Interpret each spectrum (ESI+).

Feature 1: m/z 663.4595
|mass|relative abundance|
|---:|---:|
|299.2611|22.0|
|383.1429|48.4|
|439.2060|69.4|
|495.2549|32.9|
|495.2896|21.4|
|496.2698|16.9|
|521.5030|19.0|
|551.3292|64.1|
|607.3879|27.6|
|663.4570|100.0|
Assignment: The ion is C42H64O4P+. A better scan would help confirm this. tR 11.2 min.

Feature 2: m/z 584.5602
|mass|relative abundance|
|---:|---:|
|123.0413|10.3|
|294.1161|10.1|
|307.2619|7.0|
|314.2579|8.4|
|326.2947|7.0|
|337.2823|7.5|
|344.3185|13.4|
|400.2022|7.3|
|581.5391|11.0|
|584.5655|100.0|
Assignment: Ion formula probably C36H74NO4+. A better scan would help confirm this. tR 11.2 min.

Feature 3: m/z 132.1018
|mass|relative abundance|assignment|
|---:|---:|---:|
|86.0727|5.6||
|86.0952|85.7|C5H12N+|
|87.0832|5.5||
|87.0985|8.8||
|97.0091|9.3||
|100.0124|4.4||
|111.0161|4.6||
|115.9590|4.4||
|120.0253|4.6||
|132.1013|100.0|C6H14NO2+ (precursor)|
Assignment: Ion C6H14NO2+, likely [M+H]+ of C6H13NO2; structure open. A better scan would help confirm this. tR 10.8 min.
Ranked candidates for C6H13NO2 [M+H]+: Leucine, CC(C)CC(N)C(=O)O: 31% | not listed: 69%

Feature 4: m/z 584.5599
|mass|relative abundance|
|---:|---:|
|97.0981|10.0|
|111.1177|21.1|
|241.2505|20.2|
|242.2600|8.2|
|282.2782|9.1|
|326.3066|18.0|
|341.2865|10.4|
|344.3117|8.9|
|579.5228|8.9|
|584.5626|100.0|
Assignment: Ion formula probably C36H74NO4+. tR 11.1 min.

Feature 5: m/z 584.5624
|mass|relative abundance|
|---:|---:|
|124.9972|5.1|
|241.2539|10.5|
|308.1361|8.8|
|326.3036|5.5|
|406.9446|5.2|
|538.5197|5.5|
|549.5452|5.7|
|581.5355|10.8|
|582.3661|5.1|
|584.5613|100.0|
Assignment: Ion formula probably C36H74NO4+. A better scan would help confirm this. tR 11.2 min.

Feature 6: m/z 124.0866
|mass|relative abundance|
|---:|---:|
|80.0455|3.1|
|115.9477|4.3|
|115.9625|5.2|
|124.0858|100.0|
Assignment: Ion formula probably C6H10N3+. A better scan would help confirm this. tR 10.8 min.

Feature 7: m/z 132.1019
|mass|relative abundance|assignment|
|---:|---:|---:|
|86.0962|100.0|C5H12N+|
|87.1019|3.3||
|110.0170|4.8||
|111.0194|15.5||
|121.0272|4.1||
|132.1016|95.7|C6H14NO2+ (precursor)|
Assignment: [M+H]+ of C6H13NO2; a weak lead is Leucine, CC(C)CC(N)C(=O)O or something close to it. A better scan would help confirm this. tR 11.3 min.
Ranked candidates for C6H13NO2 [M+H]+: Leucine, CC(C)CC(N)C(=O)O: 67% | Isoleucine, CCC(C)C(N)C(=O)O: 4% | not listed: 29%

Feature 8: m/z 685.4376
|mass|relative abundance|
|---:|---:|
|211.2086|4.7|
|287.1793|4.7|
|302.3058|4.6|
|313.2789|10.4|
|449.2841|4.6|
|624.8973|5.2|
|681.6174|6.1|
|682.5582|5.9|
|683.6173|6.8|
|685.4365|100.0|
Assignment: Ion formula probably C42H63NaO4P+. Another ion of the same compound would help confirm this. tR 10.9 min.

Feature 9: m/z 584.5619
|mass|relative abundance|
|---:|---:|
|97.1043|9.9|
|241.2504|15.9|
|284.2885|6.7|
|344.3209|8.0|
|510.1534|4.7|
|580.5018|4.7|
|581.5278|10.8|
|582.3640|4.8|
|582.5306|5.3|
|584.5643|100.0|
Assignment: Ion formula probably C36H74NO4+. tR 11.1 min.

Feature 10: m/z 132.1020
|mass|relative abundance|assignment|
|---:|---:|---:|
|86.0950|100.0|C5H12N+|
|88.0025|5.0||
|97.0138|3.2||
|109.0178|4.0||
|111.0165|3.6||
|115.9617|11.1||
|120.0318|5.0||
|132.1027|79.2|C6H14NO2+ (precursor)|
Assignment: [M+H]+ of C6H13NO2; a weak lead is Leucine, CC(C)CC(N)C(=O)O or something close to it. tR 10.7 min.
Ranked candidates for C6H13NO2 [M+H]+: Leucine, CC(C)CC(N)C(=O)O: 52% | Isoleucine, CCC(C)C(N)C(=O)O: 7% | not listed: 41%

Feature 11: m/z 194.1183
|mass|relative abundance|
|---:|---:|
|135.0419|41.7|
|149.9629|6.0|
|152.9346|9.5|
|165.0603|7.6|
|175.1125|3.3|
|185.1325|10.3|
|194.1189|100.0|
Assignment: The ion is C11H16NO2+. A better scan would help confirm this. tR 11.0 min.

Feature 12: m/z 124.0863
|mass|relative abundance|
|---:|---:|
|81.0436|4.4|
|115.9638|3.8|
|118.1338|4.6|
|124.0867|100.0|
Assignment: Ion formula probably C6H10N3+. A better scan would help confirm this. tR 10.8 min.

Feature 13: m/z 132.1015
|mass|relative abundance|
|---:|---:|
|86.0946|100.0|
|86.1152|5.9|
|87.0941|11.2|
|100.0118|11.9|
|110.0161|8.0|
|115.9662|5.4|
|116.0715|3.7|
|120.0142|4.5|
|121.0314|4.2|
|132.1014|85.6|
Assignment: The ion is C6H14NO2+. A better scan would help confirm this. tR 10.9 min.

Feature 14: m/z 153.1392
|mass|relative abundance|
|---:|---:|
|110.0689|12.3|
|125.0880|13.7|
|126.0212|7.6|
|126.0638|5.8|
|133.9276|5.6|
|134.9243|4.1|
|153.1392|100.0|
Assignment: Ion formula probably C9H17N2+. A better scan would help confirm this. tR 11.0 min.

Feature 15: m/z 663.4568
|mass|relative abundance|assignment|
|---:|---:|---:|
|299.2644|14.9||
|327.0821|12.1||
|439.2051|41.3|C26H32O4P+|
|495.2723|32.3||
|496.2767|21.5||
|551.3304|25.8|C34H48O4P+|
|552.3305|28.8||
|607.3914|38.2|C38H56O4P+|
|608.3969|18.0||
|663.4543|100.0|C42H64O4P+ (precursor)|
Assignment: Ion C42H64O4P+, likely [M+H]+ of C42H63O4P; structure open. tR 11.2 min.
Ranked candidates for C42H63O4P [M+H]+: Tris(2,4-di-tert-butylphenyl)phosphate, CC(C)(C)c1ccc(OP(=O)(Oc2ccc(C(C)(C)C)cc2C(C)(C)C)Oc2ccc(C(C)(C)C)cc2C(C)(C)C)c(C(C)(C)C)c1: 31% | tris(2,6-ditert-butylphenyl) phosphate, CC(C)(C)c1cccc(C(C)(C)C)c1OP(=O)(Oc1c(C(C)(C)C)cccc1C(C)(C)C)Oc1c(C(C)(C)C)cccc1C(C)(C)C: 7% | not listed: 62%

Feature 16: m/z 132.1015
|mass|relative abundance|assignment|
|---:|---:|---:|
|79.0001|5.8||
|86.0952|100.0|C5H12N+|
|96.9414|3.6||
|97.0093|4.9||
|108.8578|3.9||
|115.9646|7.4||
|132.1020|84.1|C6H14NO2+ (precursor)|
Assignment: [M+H]+ of C6H13NO2; a weak lead is Leucine, CC(C)CC(N)C(=O)O or something close to it. tR 11.2 min.
Ranked candidates for C6H13NO2 [M+H]+: Leucine, CC(C)CC(N)C(=O)O: 52% | Isoleucine, CCC(C)C(N)C(=O)O: 7% | not listed: 41%

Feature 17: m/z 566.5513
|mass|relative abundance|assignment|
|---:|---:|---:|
|247.2476|3.4||
|264.2683|3.7|C18H34N+|
|282.2814|17.5|C18H36NO+|
|283.2862|2.2||
|298.2675|2.5||
|300.2913|22.2|C18H38NO2+|
|301.2911|2.3|C22H37+|
|310.3149|6.1||
|548.5358|3.8|C36H70NO2+|
|566.5511|100.0|C36H72NO3+ (precursor)|
Assignment: Ion formula probably C36H72NO3+. tR 11.0 min.

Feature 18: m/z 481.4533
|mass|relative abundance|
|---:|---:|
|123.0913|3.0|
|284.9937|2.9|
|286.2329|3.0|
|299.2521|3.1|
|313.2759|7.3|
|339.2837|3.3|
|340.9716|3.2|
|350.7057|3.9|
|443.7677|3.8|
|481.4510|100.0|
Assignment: No confident match or formula. tR 11.2 min.

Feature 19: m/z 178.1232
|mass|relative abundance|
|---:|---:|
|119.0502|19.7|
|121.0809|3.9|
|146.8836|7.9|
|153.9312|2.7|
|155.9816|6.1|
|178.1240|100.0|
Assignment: Ion formula probably C11H16NO+. tR 11.0 min.

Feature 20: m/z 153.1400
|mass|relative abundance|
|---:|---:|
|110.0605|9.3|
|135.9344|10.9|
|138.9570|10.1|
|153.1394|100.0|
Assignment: Ion formula probably C9H17N2+. A better scan would help confirm this. tR 10.9 min.

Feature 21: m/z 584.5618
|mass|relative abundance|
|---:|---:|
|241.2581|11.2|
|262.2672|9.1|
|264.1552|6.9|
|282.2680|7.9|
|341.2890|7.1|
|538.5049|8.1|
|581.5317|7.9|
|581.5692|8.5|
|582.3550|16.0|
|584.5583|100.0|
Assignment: Ion formula probably C36H74NO4+. A better scan would help confirm this. tR 11.1 min.

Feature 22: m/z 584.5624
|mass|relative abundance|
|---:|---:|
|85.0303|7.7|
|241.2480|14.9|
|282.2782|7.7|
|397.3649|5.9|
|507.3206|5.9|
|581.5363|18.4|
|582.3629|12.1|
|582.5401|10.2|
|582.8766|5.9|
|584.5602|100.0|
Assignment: Ion formula probably C36H74NO4+. tR 11.0 min.

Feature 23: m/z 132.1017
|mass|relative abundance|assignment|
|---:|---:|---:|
|86.0952|80.5|C5H12N+|
|97.0089|7.1||
|97.9974|6.5||
|111.0173|7.3||
|115.9659|4.3||
|116.9689|4.5||
|120.0247|5.7||
|121.9667|4.5||
|132.1013|100.0|C6H14NO2+ (precursor)|
Assignment: Ion C6H14NO2+, likely [M+H]+ of C6H13NO2; structure open. A better scan would help confirm this. tR 11.1 min.
Ranked candidates for C6H13NO2 [M+H]+: Leucine, CC(C)CC(N)C(=O)O: 16% | Isoleucine, CCC(C)C(N)C(=O)O: 3% | not listed: 81%

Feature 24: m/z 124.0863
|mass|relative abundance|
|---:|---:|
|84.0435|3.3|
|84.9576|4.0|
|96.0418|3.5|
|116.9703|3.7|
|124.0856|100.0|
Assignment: The ion is C6H10N3+. A better scan would help confirm this. tR 10.8 min.

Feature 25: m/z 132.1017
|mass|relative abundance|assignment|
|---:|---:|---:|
|86.0946|85.3|C5H12N+|
|87.0970|8.9||
|88.0060|2.6||
|91.8995|2.7||
|98.0173|3.8||
|112.0184|3.7||
|120.8981|2.6||
|121.0378|4.3||
|122.9644|3.6||
|132.1016|100.0|C6H14NO2+ (precursor)|
Assignment: Ion C6H14NO2+, likely [M+H]+ of C6H13NO2; structure open. Likely class: Carboxylic acids and derivatives. A better scan would help confirm this. tR 10.7 min.
Ranked candidates for C6H13NO2 [M+H]+: Leucine, CC(C)CC(N)C(=O)O: 47% | Isoleucine, CCC(C)C(N)C(=O)O: 6% | not listed: 47%

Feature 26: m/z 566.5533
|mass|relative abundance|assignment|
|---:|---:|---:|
|252.2701|2.7|C17H34N+|
|254.2852|3.9|C17H36N+|
|264.2693|3.9|C18H34N+|
|282.2794|19.0|C18H36NO+|
|300.2915|28.6|C18H38NO2+|
|301.2980|2.5||
|310.3058|5.5||
|548.5416|5.6|C36H70NO2+|
|563.4554|2.3||
|566.5508|100.0|C36H72NO3+ (precursor)|
Assignment: Ion formula probably C36H72NO3+. tR 11.0 min.

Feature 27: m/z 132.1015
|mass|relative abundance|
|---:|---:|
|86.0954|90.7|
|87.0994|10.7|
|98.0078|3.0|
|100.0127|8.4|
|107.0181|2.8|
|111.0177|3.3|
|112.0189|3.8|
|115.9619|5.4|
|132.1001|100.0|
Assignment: Candidate ion formulas, none certain: C6H14NO2+ (score 0.39, explains 38%). Precursor loses CH2O2 to 86.0954. Fragments with one fitting formula: 86.0954 C5H12N+. tR 11.2 min.

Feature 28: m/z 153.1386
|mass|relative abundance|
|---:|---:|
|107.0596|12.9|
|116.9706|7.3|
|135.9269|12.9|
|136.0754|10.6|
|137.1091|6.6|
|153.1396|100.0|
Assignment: Ion formula probably C9H17N2+. A better scan would help confirm this. tR 10.9 min.

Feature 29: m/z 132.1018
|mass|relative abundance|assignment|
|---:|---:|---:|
|86.0951|78.2|C5H12N+|
|89.0069|4.4||
|106.0177|3.1||
|111.0186|4.9||
|112.0128|3.3||
|115.9670|8.7||
|121.0268|3.4||
|121.9710|5.7||
|132.1024|100.0|C6H14NO2+ (precursor)|
Assignment: Ion C6H14NO2+, likely [M+H]+ of C6H13NO2; structure open. A better scan would help confirm this. tR 10.9 min.
Ranked candidates for C6H13NO2 [M+H]+: Leucine, CC(C)CC(N)C(=O)O: 39% | Isoleucine, CCC(C)C(N)C(=O)O: 11% | not listed: 50%

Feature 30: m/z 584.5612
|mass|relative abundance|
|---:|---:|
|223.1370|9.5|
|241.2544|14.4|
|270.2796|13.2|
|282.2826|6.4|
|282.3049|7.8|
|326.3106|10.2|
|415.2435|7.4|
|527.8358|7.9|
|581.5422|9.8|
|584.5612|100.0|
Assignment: Ion formula probably C36H74NO4+. tR 11.2 min.

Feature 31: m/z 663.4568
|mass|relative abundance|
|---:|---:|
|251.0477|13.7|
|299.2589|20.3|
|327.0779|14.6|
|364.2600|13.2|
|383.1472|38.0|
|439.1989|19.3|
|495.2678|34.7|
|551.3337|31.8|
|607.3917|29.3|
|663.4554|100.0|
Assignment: Ion formula probably C42H64O4P+. tR 11.3 min.

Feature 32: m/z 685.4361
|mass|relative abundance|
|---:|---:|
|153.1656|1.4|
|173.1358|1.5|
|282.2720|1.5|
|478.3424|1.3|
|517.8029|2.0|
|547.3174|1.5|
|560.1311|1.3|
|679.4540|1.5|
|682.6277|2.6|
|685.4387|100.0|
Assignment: The ion is C42H63NaO4P+. Another ion of the same compound would help confirm this. tR 11.1 min.

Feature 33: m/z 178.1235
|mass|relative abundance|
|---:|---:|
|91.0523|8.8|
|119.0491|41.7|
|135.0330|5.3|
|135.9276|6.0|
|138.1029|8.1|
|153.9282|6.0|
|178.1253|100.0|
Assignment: Candidate ion formulas, none certain: C11H16NO+ (score 0.31, explains 48%). Precursor loses C3H9N to 119.0491. tR 11.0 min.

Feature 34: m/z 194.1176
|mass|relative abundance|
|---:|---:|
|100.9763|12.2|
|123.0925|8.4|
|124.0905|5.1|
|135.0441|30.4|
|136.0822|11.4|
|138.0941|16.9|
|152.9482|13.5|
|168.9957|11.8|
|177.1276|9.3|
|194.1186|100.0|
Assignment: Ion formula probably C11H16NO2+. tR 11.0 min.

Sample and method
MS platform: maXis
Study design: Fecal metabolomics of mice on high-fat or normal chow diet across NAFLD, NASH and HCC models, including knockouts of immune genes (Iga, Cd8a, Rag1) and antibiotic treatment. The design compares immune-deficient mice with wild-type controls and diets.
Sample metadata: method: reverse phase C18, ESI positive, maXis Impact HD; run type: blank
Data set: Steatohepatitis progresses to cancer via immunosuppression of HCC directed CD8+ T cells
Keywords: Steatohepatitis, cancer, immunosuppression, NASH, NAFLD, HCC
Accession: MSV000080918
